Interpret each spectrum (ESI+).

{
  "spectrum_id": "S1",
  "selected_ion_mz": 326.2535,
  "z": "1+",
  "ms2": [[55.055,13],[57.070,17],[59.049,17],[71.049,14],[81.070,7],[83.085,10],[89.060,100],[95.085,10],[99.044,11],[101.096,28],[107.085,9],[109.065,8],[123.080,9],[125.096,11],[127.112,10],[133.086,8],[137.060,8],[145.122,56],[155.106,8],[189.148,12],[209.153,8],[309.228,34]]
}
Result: Losses from the precursor: NH3 to 309.228. Assigned ions: 145.122 C8H17O2+, 89.060 C4H9O2+. Tentative composition C15H36NO6+. RT = 4.2 min

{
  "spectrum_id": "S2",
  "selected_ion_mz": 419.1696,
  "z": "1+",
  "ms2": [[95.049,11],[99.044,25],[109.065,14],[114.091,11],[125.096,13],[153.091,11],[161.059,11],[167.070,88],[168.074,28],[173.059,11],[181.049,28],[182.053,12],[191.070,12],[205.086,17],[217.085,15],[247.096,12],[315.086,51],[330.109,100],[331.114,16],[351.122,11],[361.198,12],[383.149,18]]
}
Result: Losses from the precursor: 2 H2O to 383.149. [M+H]+ of C22H26O8; best candidate, uncertain: syringaresinol, COc1cc(C2OCC3C(c4cc(OC)c(O)c(OC)c4)OCC23)cc(OC)c1O. RT = 4.2 min.
Candidates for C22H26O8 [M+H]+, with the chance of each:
  syringaresinol, COc1cc(C2OCC3C(c4cc(OC)c(O)c(OC)c4)OCC23)cc(OC)c1O 60%
  COc1cc(O)cc(OC)c1C1OCC2C(c3c(OC)cc(O)cc3OC)OCC12 3%
  none of these 37%

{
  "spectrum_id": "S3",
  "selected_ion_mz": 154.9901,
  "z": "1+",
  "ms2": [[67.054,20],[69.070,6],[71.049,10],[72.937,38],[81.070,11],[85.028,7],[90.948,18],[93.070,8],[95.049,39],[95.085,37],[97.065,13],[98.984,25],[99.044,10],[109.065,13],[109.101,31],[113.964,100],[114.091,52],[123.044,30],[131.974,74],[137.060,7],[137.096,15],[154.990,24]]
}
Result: Reads as iron adduct ion (FeC4H7N2O+). This scan alone may not settle the call. RT = 4.0 min

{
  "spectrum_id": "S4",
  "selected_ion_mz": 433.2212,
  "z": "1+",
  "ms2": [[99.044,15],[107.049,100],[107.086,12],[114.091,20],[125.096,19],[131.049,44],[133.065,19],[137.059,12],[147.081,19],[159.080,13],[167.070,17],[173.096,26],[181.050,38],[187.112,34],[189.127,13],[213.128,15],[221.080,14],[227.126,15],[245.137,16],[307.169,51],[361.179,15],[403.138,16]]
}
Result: Small ions: 125.096 C8H13O+, 114.091 C6H12NO+, 107.049 C7H7O+. RT = 4.1 min

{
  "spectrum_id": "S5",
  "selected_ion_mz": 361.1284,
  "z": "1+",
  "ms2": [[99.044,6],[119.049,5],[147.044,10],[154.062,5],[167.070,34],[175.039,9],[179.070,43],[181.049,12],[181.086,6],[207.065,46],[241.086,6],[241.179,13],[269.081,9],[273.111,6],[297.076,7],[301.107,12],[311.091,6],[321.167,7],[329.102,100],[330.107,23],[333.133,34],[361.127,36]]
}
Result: Losses from the precursor: CO to 333.133, CH4O to 329.102, C2H4O2 to 301.107. C19H21O7+; most likely C19H20O7 as [M+H]+. No structure assigned. RT = 4.2 min

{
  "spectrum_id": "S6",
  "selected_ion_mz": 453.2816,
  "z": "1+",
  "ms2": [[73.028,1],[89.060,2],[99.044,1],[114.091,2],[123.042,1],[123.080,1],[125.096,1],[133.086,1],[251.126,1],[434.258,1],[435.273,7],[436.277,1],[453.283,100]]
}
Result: Peaks explained: 251.126 C12H20NaO4+, 133.086 C6H13O3+, 89.060 C4H9O2+, 73.028 C3H5O2+. C23H42NaO7+; most likely C23H42O7 as [M+Na]+. No structure assigned. RT = 4.1 min

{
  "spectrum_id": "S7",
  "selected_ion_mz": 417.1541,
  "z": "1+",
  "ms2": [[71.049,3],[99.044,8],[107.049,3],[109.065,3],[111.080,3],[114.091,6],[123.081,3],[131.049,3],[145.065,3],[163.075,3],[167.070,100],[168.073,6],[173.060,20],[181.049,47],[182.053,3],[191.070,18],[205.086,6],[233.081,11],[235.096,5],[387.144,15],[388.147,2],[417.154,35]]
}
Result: Losses from the precursor: CH2O to 387.144. Peaks explained: 387.144 C21H23O7+, 233.081 C13H13O4+, 191.070 C11H11O3+, 181.049 C9H9O4+, 173.060 C11H9O2+, 167.070 C9H11O3+. [M+H-H2O]+ of C22H26O9; best candidate, uncertain: Ciwujiatone, COc1cc(C(=O)C2COC(c3cc(OC)c(O)c(OC)c3)C2CO)cc(OC)c1O. Likely class: Furanoid lignans. RT = 4.2 min.
Candidates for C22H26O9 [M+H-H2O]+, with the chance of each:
  Ciwujiatone, COc1cc(C(=O)C2COC(c3cc(OC)c(O)c(OC)c3)C2CO)cc(OC)c1O 57%
  COc1cc(C2OCC3C2COC3(O)c2cc(OC)c(O)c(OC)c2)cc(OC)c1O (in silico) 3%
  none of these 40%

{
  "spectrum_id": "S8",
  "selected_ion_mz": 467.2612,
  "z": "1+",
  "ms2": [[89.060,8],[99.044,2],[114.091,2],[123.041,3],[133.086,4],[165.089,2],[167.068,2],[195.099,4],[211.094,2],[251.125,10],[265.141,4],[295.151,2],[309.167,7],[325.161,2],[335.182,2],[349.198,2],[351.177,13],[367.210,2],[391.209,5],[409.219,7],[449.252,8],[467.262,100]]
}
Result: Losses from the precursor: H2O to 449.252. Fragments: 449.252 C23H38NaO7+, 409.219 C20H34NaO7+, 351.177 C17H28NaO6+, 309.167 C15H26NaO5+, 251.125 C12H20NaO4+, 89.060 C4H9O2+. C23H40NaO8+; most likely C23H40O8 as [M+Na]+. No structure assigned. RT = 4.1 min

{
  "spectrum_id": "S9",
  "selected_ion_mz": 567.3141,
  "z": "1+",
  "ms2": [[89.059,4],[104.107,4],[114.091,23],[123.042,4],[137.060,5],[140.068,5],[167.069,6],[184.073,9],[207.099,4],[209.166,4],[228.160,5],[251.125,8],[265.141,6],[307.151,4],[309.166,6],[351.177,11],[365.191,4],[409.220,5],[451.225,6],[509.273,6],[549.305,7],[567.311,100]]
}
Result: Small ions: 114.091 C6H12NO+, 104.107 C5H14NO+, 89.059 C4H9O2+. Possible markers: 104.107 (choline), 89.059 (polyethylene glycol unit). RT = 4.2 min

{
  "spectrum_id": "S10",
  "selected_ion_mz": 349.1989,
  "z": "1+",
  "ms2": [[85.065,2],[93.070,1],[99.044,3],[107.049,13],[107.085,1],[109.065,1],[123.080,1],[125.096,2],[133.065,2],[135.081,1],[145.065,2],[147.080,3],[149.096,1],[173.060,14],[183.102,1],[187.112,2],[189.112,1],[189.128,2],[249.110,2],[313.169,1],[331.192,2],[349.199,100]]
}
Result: Tentative composition C18H30NaO5+. This scan alone may not settle the call. RT = 4.0 min

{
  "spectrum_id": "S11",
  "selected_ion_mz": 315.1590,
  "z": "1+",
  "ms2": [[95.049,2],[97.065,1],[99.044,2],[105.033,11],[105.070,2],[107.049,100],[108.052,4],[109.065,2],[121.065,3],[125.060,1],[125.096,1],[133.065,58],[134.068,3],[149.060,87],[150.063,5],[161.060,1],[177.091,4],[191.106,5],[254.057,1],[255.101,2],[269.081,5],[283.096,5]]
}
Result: Fragments: 149.060 C9H9O2+, 133.065 C9H9O+, 107.049 C7H7O+. Likely Platyphyllonol, O=C(CCc1ccc(O)cc1)CC(O)CCc1ccc(O)cc1 or a close isomer (C19H22O4, [M+H]+). Likely class: Diarylheptanoids. RT = 4.1 min.
Candidates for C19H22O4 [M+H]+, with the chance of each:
  Platyphyllonol, O=C(CCc1ccc(O)cc1)CC(O)CCc1ccc(O)cc1 18%
  none of these 82%

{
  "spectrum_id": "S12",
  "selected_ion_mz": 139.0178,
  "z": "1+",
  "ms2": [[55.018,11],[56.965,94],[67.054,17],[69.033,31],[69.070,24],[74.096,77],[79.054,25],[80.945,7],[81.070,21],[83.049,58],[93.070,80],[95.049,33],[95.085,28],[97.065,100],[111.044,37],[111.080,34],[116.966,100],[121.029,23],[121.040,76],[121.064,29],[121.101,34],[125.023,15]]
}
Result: No annotation. RT = 4.1 min

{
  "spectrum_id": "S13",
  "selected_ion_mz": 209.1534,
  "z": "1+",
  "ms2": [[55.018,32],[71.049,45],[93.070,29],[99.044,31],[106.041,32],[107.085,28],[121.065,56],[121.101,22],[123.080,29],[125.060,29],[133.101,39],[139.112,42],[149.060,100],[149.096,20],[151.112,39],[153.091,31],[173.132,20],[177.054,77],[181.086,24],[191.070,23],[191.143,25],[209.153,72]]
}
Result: Losses from the precursor: H2O to 191.143, 2 H2O to 173.132, C4H8 to 153.091. C13H21O2+; most likely C13H20O2 as [M+H]+. No structure assigned. RT = 4.1 min

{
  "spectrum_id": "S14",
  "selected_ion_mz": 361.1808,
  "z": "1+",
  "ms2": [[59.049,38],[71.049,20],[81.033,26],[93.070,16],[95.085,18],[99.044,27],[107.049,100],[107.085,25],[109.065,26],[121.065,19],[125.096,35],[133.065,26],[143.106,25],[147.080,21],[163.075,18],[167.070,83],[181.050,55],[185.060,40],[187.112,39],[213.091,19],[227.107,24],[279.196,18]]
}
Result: Small ions: 167.070 C9H11O3+, 107.049 C7H7O+, 59.049 C3H7O+. Tentative formulas, best first: C21H26FO4+, score 0.10. RT = 4.1 min

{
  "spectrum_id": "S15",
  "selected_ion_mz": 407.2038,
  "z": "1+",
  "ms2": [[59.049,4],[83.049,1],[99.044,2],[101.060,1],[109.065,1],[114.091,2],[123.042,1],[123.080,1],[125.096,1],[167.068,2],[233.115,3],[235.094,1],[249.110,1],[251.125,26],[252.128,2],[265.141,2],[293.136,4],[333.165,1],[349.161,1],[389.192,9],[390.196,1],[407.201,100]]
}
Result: Losses from the precursor: H2O to 389.192. Small ions: 99.044 C5H7O2+, 59.049 C3H7O+. Tentative formulas, best first: C20H32NaO7+, score 0.65. Top candidate: [M+Na]+ of C20H32O7. RT = 4.0 min

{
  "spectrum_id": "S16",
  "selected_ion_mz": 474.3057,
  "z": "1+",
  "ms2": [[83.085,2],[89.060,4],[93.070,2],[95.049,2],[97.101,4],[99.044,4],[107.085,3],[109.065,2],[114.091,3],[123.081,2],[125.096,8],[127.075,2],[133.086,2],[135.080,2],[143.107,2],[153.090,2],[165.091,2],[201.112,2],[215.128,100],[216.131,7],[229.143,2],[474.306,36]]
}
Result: Tentative composition C24H44NO8+. RT = 4.2 min

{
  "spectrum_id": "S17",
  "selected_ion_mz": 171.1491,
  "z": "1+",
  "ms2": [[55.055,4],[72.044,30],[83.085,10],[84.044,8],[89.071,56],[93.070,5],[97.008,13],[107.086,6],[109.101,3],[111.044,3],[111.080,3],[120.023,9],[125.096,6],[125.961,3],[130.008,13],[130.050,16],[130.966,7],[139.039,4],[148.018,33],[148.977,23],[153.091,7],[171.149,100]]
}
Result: Tentatively 3-Cyclohexyl-1,1-dimethylurea, CN(C)C(=O)NC1CCCCC1 or a related isomer (C9H18N2O, [M+H]+). RT = 4.1 min

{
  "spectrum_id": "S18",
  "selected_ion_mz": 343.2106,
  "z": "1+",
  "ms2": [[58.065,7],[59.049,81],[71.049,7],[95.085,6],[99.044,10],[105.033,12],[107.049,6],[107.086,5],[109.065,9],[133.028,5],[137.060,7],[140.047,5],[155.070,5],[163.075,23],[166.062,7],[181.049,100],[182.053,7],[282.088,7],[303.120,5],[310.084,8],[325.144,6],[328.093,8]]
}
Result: Likely metal adduct ion. RT = 4.1 min

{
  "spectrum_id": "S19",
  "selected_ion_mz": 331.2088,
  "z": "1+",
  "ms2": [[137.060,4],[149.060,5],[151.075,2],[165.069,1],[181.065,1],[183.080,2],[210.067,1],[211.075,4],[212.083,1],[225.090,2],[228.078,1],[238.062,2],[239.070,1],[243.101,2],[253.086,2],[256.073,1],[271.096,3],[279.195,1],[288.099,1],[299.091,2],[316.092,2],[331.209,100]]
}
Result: The ion is C15H32NaO6+. This ion alone may not settle the call. RT = 4.1 min

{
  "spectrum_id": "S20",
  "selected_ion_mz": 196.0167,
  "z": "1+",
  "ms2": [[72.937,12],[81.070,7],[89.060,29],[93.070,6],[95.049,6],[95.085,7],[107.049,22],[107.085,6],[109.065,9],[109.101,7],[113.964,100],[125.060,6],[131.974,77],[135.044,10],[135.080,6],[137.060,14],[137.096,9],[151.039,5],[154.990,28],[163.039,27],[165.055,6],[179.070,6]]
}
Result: Reads as iron adduct ion (FeC6H10N3O+). RT = 4.1 min

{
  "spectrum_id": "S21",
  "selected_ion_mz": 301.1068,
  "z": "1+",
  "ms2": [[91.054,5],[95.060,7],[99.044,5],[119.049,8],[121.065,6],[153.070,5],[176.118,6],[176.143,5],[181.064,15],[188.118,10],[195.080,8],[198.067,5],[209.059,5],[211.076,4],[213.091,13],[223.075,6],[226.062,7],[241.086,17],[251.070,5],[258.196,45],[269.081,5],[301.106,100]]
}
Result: Losses from the precursor: CH4O to 269.081, C2H4O2 to 241.086. The ion is C17H17O5+. RT = 4.0 min

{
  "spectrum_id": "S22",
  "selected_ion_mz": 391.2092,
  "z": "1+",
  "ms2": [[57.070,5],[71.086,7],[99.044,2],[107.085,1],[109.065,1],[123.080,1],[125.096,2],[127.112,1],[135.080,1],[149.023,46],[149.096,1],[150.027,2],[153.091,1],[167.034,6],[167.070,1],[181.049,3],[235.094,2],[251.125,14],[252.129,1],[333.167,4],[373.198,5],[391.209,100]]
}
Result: Losses from the precursor: H2O to 373.198. C20H32NaO6+; most likely C20H32O6 as [M+Na]+. No structure assigned. RT = 4.2 min

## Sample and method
Source given for the study: built environment
Acquired on: Q Exactive
Surface location: couch
Setting: office building
Extract: 50% ethanol
Material: cloth surface swab
Method: C18 positive ESI Q Exactive Plus
Title: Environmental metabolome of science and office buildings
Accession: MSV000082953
